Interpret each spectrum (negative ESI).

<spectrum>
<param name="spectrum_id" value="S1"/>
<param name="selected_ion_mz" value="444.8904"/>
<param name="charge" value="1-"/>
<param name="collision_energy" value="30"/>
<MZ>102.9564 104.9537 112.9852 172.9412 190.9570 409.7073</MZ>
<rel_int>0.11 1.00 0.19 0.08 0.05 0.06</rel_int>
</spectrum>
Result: Reads as inorganic or metal-containing ion. Estimated probability 0.80. RT 810 s.

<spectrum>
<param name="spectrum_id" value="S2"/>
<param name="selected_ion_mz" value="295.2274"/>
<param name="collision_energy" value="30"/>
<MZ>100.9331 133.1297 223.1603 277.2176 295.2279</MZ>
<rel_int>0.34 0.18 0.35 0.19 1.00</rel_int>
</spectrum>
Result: Tentative composition C18H31O3-. RT 810 s.

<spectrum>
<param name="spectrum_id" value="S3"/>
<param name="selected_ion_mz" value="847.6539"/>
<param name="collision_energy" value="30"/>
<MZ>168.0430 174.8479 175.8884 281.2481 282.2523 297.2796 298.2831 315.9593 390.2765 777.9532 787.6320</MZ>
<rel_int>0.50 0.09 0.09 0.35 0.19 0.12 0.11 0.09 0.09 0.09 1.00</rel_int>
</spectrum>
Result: Likely the lipid SM 40:1;O3 (C45H91N2O7P, [M+HCOO]-). Estimated probability 0.77. RT 812 s.
Peaks:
m/z 168.0430 C4H11NO4P-
m/z 281.2481 C18H33O2-
m/z 297.2796 C19H37O2-
m/z 390.2765 C20H41NO4P-
m/z 787.6320 C44H88N2O7P- loss of C2H4O2

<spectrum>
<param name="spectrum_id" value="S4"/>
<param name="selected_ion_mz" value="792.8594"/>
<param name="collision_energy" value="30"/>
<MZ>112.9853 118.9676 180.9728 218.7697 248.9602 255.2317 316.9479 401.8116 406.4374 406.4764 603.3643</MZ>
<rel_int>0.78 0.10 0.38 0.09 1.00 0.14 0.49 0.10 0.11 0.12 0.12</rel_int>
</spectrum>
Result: Probably not a sample metabolite as such: salt cluster ion, C12H8O20F6Na9-. Estimated probability 0.64. RT 812 s.

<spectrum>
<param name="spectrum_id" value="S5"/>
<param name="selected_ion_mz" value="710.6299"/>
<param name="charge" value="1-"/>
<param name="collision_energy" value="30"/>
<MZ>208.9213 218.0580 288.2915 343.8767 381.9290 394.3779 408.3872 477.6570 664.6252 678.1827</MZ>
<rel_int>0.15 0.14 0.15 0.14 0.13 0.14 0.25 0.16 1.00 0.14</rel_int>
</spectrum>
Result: Composition C43H84NO6-; not identified further. RT 810 s.

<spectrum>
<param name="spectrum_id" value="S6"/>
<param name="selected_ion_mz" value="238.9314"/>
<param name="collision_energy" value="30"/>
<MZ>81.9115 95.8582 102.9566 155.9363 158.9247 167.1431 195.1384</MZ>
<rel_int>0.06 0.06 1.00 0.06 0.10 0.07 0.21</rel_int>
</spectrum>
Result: Reads as inorganic or metal-containing ion. Estimated probability 0.80. RT 811 s.

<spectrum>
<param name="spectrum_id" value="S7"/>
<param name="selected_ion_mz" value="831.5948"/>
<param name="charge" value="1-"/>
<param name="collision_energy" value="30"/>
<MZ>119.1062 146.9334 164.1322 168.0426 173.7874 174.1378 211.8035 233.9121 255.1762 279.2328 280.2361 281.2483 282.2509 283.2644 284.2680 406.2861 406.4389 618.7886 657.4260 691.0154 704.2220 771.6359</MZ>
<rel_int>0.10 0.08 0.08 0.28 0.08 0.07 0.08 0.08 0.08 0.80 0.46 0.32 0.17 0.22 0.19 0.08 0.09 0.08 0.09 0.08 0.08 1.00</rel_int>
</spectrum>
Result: Composition C45H85NO10P-; not identified further. What was isolated is the M+1 isotope of that ion. RT 810 s.

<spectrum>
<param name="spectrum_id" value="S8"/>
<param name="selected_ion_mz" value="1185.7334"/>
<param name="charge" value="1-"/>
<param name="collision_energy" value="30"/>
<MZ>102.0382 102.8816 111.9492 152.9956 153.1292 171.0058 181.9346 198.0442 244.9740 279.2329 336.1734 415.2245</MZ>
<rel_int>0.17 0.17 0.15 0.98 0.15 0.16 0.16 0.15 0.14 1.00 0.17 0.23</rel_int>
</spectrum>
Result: [M-H]- of C63H112O16P2; a weak lead is 1,2,2'-trilinoleoyl-,1'-monolysocardiolipin, CCCCCC=CCC=CCCCCCCCC(=O)OCC(COP(=O)(O)OCC(O)COP(=O)(O)OCC(CO)OC(=O)CCCCCCCC=CCC=CCCCCC)OC(=O)CCCCCCCC=CCC=CCCCCC or something close to it. Class: Glycerophospholipids. Estimated probability 0.50. RT 807 s.
Structure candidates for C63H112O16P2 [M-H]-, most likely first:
CCCCCC=CCC=CCCCCCCCC(=O)OCC(O)COP(=O)(O)OCC(O)COP(=O)(O)OCC(COC(=O)CCCCCCCC=CCC=CCCCCC)OC(=O)CCCCCCCC=CCC=CCCCCC, p=0.30
1,2,2'-trilinoleoyl-,1'-monolysocardiolipin, CCCCCC=CCC=CCCCCCCCC(=O)OCC(COP(=O)(O)OCC(O)COP(=O)(O)OCC(CO)OC(=O)CCCCCCCC=CCC=CCCCCC)OC(=O)CCCCCCCC=CCC=CCCCCC, p=0.11
none of these, p=0.59
Peaks:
m/z 152.9956 C3H6O5P-
m/z 153.1292 C10H17O-
m/z 171.0058 C3H8O6P-
m/z 198.0442 C9H11O3P-•
m/z 279.2329 C18H31O2-
m/z 336.1734 C22H24O3-•
m/z 415.2245 C21H36O6P-

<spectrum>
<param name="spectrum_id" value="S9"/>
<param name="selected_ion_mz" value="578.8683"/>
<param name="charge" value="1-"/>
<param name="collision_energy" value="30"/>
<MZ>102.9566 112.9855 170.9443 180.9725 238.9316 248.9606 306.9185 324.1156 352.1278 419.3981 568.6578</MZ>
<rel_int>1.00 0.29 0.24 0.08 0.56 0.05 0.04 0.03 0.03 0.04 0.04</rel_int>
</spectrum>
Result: Reads as inorganic or metal-containing ion. Estimated probability 0.80. RT 808 s.

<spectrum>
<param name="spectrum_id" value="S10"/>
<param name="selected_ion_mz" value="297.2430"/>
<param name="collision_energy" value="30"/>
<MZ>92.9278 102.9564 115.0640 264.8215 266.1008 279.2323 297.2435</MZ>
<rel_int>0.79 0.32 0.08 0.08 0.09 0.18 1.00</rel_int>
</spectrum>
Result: Reads as inorganic or metal-containing ion. Estimated probability 0.80. RT 807 s.

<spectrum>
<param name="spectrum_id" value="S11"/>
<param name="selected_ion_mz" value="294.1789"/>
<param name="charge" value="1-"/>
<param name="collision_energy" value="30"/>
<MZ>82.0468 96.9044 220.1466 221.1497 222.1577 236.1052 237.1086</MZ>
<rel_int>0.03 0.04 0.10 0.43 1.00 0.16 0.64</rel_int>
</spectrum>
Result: Composition C17H25O4-; not identified further. What was isolated is the M+1 isotope of that ion. RT 808 s.

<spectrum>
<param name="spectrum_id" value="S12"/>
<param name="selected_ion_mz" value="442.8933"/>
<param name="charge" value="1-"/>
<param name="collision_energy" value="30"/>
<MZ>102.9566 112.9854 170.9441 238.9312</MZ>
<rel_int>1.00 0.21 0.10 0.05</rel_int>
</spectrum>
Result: Reads as inorganic or metal-containing ion. Estimated probability 0.80. RT 810 s.

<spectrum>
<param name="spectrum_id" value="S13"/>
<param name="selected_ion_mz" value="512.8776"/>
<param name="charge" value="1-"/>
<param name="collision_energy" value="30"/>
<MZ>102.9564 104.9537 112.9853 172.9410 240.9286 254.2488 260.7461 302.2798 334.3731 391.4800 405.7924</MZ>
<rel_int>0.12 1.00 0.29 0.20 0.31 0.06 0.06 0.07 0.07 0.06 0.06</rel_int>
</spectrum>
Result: Reads as inorganic or metal-containing ion. Estimated probability 0.80. RT 809 s.

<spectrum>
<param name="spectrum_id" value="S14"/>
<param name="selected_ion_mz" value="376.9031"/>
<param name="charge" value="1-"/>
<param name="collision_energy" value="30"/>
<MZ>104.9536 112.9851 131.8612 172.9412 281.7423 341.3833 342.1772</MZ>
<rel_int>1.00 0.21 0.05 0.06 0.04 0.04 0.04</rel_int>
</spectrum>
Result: Reads as inorganic or metal-containing ion. Estimated probability 0.80. The spectrum may be mixed. RT 807 s.

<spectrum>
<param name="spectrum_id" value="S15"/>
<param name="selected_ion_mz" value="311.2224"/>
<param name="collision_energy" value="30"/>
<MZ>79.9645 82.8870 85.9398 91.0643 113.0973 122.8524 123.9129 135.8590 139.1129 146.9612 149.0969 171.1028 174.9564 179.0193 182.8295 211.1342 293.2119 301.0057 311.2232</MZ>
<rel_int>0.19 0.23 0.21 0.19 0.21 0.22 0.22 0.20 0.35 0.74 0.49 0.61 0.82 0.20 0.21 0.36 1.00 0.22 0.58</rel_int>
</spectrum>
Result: Composition C18H31O4-; not identified further. A better scan would help confirm this. RT 808 s.

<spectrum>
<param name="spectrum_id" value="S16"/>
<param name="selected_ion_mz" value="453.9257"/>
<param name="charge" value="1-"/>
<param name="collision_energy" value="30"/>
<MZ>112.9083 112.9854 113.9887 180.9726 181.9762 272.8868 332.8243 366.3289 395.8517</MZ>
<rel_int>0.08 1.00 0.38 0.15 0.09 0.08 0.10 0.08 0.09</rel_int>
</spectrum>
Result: Reads as inorganic or metal-containing ion. Estimated probability 0.80. RT 812 s.

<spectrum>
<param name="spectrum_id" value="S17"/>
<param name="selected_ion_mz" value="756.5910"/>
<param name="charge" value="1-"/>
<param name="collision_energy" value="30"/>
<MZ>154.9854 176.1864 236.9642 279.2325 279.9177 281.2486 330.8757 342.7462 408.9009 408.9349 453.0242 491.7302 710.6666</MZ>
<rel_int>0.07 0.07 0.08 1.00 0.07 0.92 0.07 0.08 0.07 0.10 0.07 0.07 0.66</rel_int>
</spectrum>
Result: Ion C43H83NO7P-, likely [M-H]- of C43H84NO7P; structure open. Class: Glycerophospholipids. A better scan would help confirm this. Estimated probability 0.92. RT 810 s.
Peaks:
m/z 279.2325 C18H31O2-
m/z 281.2486 C18H33O2-

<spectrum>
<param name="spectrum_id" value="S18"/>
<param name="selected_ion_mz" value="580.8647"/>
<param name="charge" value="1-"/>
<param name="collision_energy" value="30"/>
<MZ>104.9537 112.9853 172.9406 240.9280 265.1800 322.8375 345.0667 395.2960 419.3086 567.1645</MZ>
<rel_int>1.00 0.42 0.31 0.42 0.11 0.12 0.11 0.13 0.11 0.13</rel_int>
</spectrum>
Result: Reads as inorganic or metal-containing ion. Estimated probability 0.80. RT 812 s.

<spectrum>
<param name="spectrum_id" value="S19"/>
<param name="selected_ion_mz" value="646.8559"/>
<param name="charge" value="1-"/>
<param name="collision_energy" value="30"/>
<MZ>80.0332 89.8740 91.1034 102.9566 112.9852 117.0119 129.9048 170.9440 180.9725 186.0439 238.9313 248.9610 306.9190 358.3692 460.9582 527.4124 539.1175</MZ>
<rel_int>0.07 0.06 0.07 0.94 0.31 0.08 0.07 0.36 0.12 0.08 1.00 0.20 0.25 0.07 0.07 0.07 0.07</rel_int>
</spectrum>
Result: Reads as inorganic or metal-containing ion. Estimated probability 0.80. RT 808 s.

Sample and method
Sample origin: Helicoverpa armigera
Instrument: Thermo Fusion Tribrid Orbitrap
Study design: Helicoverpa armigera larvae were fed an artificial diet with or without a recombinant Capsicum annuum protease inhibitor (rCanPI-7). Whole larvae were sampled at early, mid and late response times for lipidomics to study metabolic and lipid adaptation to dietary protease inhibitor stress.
Run details: treatment: artificial diet with rCanPI-7 protease inhibitor; material: whole larvae; medium: artificial diet; time: early response (0.5-6 h); method: negative mode
Project: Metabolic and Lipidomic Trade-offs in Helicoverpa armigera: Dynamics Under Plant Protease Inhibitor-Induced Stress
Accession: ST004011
